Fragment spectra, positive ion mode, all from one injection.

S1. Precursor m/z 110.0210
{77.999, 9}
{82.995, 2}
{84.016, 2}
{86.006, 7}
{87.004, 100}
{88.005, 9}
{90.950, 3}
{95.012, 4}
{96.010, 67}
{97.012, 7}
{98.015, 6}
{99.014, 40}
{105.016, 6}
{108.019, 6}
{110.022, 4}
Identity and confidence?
No annotation. RT = 14.9 min

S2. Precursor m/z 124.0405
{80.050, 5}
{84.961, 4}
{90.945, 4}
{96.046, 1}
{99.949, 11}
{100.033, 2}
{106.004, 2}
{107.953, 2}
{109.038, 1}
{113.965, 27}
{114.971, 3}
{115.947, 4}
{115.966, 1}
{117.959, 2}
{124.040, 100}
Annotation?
Ion formula probably C6H6NO2+. RT = 14.9 min

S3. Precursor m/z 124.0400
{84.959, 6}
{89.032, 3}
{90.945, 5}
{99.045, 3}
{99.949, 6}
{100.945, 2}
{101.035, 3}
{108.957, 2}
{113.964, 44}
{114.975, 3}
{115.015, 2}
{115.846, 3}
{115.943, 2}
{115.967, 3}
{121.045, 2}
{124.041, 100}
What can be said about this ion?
Likely inorganic or metal-containing ion. (p = 0.80). RT = 14.9 min

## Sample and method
Source: Mus musculus
Mass spectrometer: maXis
Preparation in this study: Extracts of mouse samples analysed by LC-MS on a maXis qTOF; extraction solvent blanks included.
Sample: genotype: Cd8a knockout; model: MUP-uPA
Dataset: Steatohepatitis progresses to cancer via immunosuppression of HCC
Keywords: HCC, NAFLD, NASH
Repository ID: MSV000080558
